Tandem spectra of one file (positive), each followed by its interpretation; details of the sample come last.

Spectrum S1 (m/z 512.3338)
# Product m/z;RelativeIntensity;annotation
104.1068;0.78;C5H14NO+
184.0732;1.00;C5H15NO4P+
258.1099;0.05;C8H21NO6P+
494.3237;0.12;C24H49NO7P+
512.3345;0.53;C24H51NO8P+ (precursor)
Interpretation: Tentatively the lipid LPC 16:0;O (C24H50NO8P, [M+H]+). Eluted at 402 s.

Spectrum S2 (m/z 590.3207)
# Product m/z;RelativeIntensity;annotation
104.1069;0.10;C5H14NO+
121.0648;0.07;C8H9O+
133.0859;0.23;
146.9818;1.00;C2H5NaO4P+
165.0911;0.07;C10H13O2+
177.1124;0.06;
247.2057;0.14;C17H27O+
291.2316;0.21;C19H31O2+
385.2735;0.41;C25H37O3+
407.2557;0.52;
487.1302;0.09;
531.2482;0.90;C27H41NaO7P+
532.2708;0.06;
590.3195;0.06;C30H50NNaO7P+ (precursor)
Interpretation: Likely the lipid LPC 22:6 (C30H50NO7P, [M+Na]+). Eluted at 391 s.

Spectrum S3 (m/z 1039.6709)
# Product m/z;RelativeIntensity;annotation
104.1068;0.56;C5H14NO+
184.0733;1.00;C5H15NO4P+
185.0769;0.04;
258.1100;0.03;
502.3292;0.17;C26H49NO6P+
503.3327;0.04;
520.3398;0.89;
521.3430;0.22;
Interpretation: Best ion formula, uncertain: C52H101N2O14P2+. Eluted at 413 s.

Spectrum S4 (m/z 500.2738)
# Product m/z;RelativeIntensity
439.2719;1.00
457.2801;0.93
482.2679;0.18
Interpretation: Composition C23H44NNaO7P+; not identified further. This scan alone may not settle the call. Eluted at 425 s.

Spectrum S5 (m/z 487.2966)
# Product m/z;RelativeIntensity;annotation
319.1095;0.18;C17H20O4P+
375.1719;1.00;C21H28O4P+
431.2349;0.15;C25H36O4P+
Interpretation: [M+H]+ of C29H43O4P; best candidate, uncertain: CC(C)(C)c1cc2c(c(C(C)(C)C)c1)OP(=O)(O)Oc1c(cc(C(C)(C)C)cc1C(C)(C)C)C2. Eluted at 350 s.
Ranked candidates for C29H43O4P [M+H]+: CC(C)(C)c1cc2c(c(C(C)(C)C)c1)OP(=O)(O)Oc1c(cc(C(C)(C)C)cc1C(C)(C)C)C2 (54%); CC(C)(C)c1ccc2c(C(C)(C)C)c1Cc1c(C(C)(C)C)ccc(c1C(C)(C)C)OP(=O)(O)O2 (4%); COP1(=O)Oc2c(cc(C(C)(C)C)cc2C(C)(C)C)-c2cc(C(C)(C)C)cc(C(C)(C)C)c2O1 (4%); CC(C)(C)c1cc2c(c(C(C)(C)C)c1)Cc1c(cc(C(C)(C)C)cc1C(C)(C)C)OP(=O)(O)O2 (4%); not listed (34%)

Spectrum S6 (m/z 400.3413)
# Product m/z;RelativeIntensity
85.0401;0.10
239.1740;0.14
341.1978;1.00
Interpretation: Best ion formula, uncertain: C23H46NO4+. Much of the strong signal is not assigned to this ion. Eluted at 436 s.

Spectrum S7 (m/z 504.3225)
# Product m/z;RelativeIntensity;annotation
319.1088;0.07;C17H20O4P+
375.1713;1.00;C21H28O4P+
431.2341;0.67;C25H36O4P+
487.2965;0.20;C29H44O4P+
Interpretation: Best ion formula, uncertain: C29H47NO4P+. Eluted at 369 s.
Ranked candidates for C29H43O4P [M+NH4]+: CC(C)(C)c1cc2c(c(C(C)(C)C)c1)OP(=O)(O)Oc1c(cc(C(C)(C)C)cc1C(C)(C)C)C2 (47%); not listed (53%)

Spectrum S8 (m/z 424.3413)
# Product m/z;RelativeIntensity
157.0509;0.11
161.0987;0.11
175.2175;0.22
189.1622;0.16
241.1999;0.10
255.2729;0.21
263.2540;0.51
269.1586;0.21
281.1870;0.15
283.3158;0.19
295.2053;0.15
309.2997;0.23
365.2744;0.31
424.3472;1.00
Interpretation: By mass alone: 157.0509 C8H5N4+. Eluted at 400 s.

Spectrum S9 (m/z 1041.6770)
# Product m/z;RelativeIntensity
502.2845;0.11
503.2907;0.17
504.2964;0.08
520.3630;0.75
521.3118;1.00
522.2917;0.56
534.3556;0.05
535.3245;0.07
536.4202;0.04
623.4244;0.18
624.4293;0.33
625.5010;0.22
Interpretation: Best ion formula, uncertain: C52H101N2O14P2+. What was isolated is the M+2 isotope of that ion. Eluted at 415 s.

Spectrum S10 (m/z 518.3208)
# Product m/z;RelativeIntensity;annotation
146.9818;0.62;C2H5NaO4P+
313.2737;0.38;C19H37O3+
459.2481;1.00;C21H41NaO7P+
518.3214;0.34;C24H50NNaO7P+ (precursor)
Interpretation: Tentatively the lipid LPC 16:0 (C24H50NO7P, [M+Na]+). Eluted at 435 s.

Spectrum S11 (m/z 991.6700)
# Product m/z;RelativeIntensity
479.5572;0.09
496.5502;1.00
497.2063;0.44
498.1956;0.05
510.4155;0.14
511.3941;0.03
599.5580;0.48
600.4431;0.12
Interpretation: Composition C48H101N2O14P2+; not identified further. This scan alone may not settle the call. Eluted at 453 s.

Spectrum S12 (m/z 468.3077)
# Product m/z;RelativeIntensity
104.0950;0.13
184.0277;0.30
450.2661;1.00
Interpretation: Composition C22H47NO7P+; not identified further. This scan alone may not settle the call. Much of the strong signal is not assigned to this ion. Eluted at 375 s.

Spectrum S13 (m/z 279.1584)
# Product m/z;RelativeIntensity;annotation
95.0850;0.04;
149.0232;1.00;C8H5O3+
261.2198;0.03;
Interpretation: Tentatively Dibutyl phthalate, CCCCOC(=O)c1ccccc1C(=O)OCCCC or a related isomer (C16H22O4, [M+H]+). Eluted at 371 s.
Ranked candidates for C16H22O4 [M+H]+: Dibutyl phthalate, CCCCOC(=O)c1ccccc1C(=O)OCCCC (51%); Diisobutyl phthalate, CC(C)COC(=O)c1ccccc1C(=O)OCC(C)C (7%); MEHP, CCCCC(CC)COC(=O)c1ccccc1C(=O)O (5%); not listed (37%)

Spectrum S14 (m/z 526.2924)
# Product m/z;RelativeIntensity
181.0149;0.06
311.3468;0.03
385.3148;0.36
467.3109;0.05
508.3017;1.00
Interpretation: Best ion formula, uncertain: C30H36N7O2+. This scan alone may not settle the call. Much of the strong signal is not assigned to this ion. Eluted at 408 s.

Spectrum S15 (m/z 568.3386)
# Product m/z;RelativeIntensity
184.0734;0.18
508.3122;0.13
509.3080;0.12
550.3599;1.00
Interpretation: Best ion formula, uncertain: C30H51NO7P+. Much of the strong signal is not assigned to this ion. Eluted at 405 s.

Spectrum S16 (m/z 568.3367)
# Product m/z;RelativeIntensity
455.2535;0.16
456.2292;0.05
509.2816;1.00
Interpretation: Best ion formula, uncertain: C28H52NNaO7P+. This scan alone may not settle the call. Much of the strong signal is not assigned to this ion. Eluted at 428 s.

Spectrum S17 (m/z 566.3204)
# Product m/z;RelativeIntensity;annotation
104.1068;0.39;C5H14NO+
146.9818;0.05;C2H5NaO4P+
507.2476;1.00;C25H41NaO7P+
566.3215;0.11;C28H50NNaO7P+ (precursor)
Interpretation: Likely the lipid LPC 20:4 (C28H50NO7P, [M+Na]+). Eluted at 406 s.

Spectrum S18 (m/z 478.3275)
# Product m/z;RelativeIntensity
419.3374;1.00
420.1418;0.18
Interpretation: Composition C24H49NO6P+; not identified further. This scan alone may not settle the call. Eluted at 453 s.

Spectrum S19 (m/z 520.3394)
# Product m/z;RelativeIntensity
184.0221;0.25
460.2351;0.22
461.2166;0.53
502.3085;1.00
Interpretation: Composition C26H51NO7P+; not identified further. This scan alone may not settle the call. Much of the strong signal is not assigned to this ion. Eluted at 443 s.

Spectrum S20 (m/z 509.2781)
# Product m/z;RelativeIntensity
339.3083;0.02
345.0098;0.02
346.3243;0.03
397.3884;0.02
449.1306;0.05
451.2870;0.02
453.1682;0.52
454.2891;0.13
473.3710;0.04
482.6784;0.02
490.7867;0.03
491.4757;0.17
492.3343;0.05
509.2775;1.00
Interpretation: Best ion formula, uncertain: C29H43NaO4P+. Another ion of the same compound would help confirm this. Eluted at 374 s.

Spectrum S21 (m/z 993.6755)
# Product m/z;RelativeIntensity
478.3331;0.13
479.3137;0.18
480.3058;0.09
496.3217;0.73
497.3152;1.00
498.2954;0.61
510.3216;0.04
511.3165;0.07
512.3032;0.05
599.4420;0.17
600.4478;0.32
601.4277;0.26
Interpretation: Best ion formula, uncertain: C48H101N2O14P2+. What was isolated is the M+2 isotope of that ion. Eluted at 455 s.

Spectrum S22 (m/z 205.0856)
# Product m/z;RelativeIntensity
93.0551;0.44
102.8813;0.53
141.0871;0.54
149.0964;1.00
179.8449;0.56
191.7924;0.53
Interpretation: Best ion formula, uncertain: C12H13O3+. Eluted at 429 s.

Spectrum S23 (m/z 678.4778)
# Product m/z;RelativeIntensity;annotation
121.0648;0.19;C8H9O+
131.0703;0.06;C6H11O3+
133.0859;1.00;C6H13O3+
147.0806;0.14;C10H11O+
149.0961;0.07;C10H13O+
163.1118;0.04;C11H15O+
165.0910;0.22;C10H13O2+
177.1122;0.23;C8H17O4+
191.1069;0.07;C12H15O2+
209.1174;0.09;C12H17O3+
247.2056;0.64;C17H27O+
273.2224;0.06;
291.2318;0.81;C19H31O2+
335.2587;0.04;C21H35O3+
Interpretation: Tentatively CCCCCCCCCc1ccc(OCCOCCOCCOCCOCCOCCOCCOCCOCCOCCO)cc1 or a related isomer (C35H64O11, [M+NH4]+). Likely class: Phenol ethers. Eluted at 389 s.
Ranked candidates for C35H64O11 [M+NH4]+: CCCCCCCCCc1ccc(OCCOCCOCCOCCOCCOCCOCCOCCOCCOCCO)cc1 (34%); CC(C)CC(C)CC(C)c1ccc(OCCOCCOCCOCCOCCOCCOCCOCCOCCOCCO)cc1 (6%); CCC(C)CCC(CC)c1ccc(OCCOCCOCCOCCOCCOCCOCCOCCOCCOCCO)cc1 (6%); CCCCCCC(C)(C)c1ccc(OCCOCCOCCOCCOCCOCCOCCOCCOCCOCCO)cc1 (4%); CC(C)CCCCCCc1ccc(OCCOCCOCCOCCOCCOCCOCCOCCOCCOCCO)cc1 (3%); not listed (47%)

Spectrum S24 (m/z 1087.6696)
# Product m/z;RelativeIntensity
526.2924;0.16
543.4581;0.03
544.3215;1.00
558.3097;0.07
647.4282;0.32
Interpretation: Composition C56H101N2O14P2+; not identified further. This scan alone may not settle the call. Much of the strong signal is not assigned to this ion. Eluted at 410 s.

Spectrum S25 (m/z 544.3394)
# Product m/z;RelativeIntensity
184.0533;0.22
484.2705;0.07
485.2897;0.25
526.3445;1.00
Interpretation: Composition C28H51NO7P+; not identified further. This scan alone may not settle the call. Much of the strong signal is not assigned to this ion. Eluted at 426 s.

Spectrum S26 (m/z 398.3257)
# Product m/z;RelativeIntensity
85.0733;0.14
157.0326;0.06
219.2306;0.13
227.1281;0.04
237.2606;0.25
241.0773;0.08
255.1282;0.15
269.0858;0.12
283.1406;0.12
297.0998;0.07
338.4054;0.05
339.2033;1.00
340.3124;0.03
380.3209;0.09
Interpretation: Best ion formula, uncertain: C23H44NO4+. Much of the strong signal is not assigned to this ion. Eluted at 384 s.

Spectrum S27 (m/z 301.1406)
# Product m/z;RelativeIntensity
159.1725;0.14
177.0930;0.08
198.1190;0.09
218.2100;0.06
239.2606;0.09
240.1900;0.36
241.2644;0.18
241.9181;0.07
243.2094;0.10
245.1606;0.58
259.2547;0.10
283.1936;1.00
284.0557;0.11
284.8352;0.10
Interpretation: Composition C16H22NaO4+; not identified further. Another ion of the same compound would help confirm this. Much of the strong signal is not assigned to this ion. Eluted at 393 s.

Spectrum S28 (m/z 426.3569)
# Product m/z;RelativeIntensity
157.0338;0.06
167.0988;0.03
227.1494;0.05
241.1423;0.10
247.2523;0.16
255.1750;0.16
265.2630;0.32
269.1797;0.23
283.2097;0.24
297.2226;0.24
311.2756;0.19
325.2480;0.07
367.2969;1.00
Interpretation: Best ion formula, uncertain: C25H48NO4+. This scan alone may not settle the call. Much of the strong signal is not assigned to this ion. Eluted at 450 s.

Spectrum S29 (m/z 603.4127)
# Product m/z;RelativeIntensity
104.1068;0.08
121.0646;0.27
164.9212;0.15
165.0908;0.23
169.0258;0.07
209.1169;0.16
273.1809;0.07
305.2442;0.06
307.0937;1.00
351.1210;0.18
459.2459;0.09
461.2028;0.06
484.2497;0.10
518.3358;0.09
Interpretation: By mass alone: 121.0646 C8H9O+, 104.1068 C5H14NO+. Eluted at 432 s.

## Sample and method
Instrument: LTQ Velos ETD
Run type: pooled QC
Method: LC-MS/MS lipidomics positive mode
Study: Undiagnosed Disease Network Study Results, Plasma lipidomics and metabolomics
